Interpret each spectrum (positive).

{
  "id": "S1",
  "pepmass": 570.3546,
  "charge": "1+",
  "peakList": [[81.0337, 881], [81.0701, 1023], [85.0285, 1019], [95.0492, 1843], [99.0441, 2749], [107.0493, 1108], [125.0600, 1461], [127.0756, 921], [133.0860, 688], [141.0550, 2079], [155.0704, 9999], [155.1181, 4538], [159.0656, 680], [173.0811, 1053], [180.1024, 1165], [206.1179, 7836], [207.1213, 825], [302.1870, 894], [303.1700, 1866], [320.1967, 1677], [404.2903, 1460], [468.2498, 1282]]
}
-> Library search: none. No confident formula. By mass alone: 173.0811 C8H13O4+, 159.0656 C7H11O4+, 155.1181 C8H15N2O+, 155.0704 C8H11O3+, 141.0550 C7H9O3+, 133.0860 C6H13O3+, 127.0756 C7H11O2+, 125.0600 C7H9O2+, 107.0493 C7H7O+, 99.0441 C5H7O2+, 95.0492 C6H7O+, 85.0285 C4H5O2+, 81.0701 C6H9+, 81.0337 C5H5O+. It comes off at 4.5 min.

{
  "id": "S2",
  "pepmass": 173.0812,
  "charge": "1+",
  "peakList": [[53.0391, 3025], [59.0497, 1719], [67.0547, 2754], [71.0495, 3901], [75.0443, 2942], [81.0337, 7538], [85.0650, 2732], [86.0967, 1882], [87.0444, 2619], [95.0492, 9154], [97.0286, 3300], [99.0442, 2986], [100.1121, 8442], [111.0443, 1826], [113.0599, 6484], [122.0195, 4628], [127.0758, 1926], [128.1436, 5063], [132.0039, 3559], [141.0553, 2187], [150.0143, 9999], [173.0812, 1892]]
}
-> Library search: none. No confident formula. Mass differences fit CH4O to 141.0553, CH2O2 to 127.0758, C2H4O2 to 113.0599. By mass alone: 127.0758 C7H11O2+, 113.0599 C6H9O2+, 111.0443 C6H7O2+, 99.0442 C5H7O2+, 97.0286 C5H5O2+, 95.0492 C6H7O+, 87.0444 C4H7O2+, 85.0650 C5H9O+, 81.0337 C5H5O+, 75.0443 C3H7O2+, 71.0495 C4H7O+, 67.0547 C5H7+, 59.0497 C3H7O+, 53.0391 C4H5+. It comes off at 4.5 min.

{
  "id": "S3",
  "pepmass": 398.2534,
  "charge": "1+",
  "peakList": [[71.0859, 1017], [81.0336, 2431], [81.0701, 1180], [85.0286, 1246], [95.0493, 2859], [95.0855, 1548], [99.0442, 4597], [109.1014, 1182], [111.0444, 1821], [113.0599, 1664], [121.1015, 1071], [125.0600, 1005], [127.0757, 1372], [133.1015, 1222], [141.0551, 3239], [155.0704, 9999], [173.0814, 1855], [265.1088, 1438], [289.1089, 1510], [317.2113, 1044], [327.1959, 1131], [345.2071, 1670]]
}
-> Tentative composition C21H36NO6+. Estimated probability 0.59. It comes off at 4.5 min.
Assigned peaks: 345.2071 C21H29O4+ (2 H2O + NH3 lost); 327.1959 C21H27O3+ (H9NO3 lost); 317.2113 C20H29O3+ (CH7NO3 lost); 173.0814 C8H13O4+; 155.0704 C8H11O3+; 141.0551 C7H9O3+; 133.1015 C10H13+; 127.0757 C7H11O2+; 125.0600 C7H9O2+; 121.1015 C9H13+; 113.0599 C6H9O2+; 111.0444 C6H7O2+; 109.1014 C8H13+; 99.0442 C5H7O2+; 95.0855 C7H11+; 95.0493 C6H7O+; 85.0286 C4H5O2+; 81.0701 C6H9+; 81.0336 C5H5O+; 71.0859 C5H11+
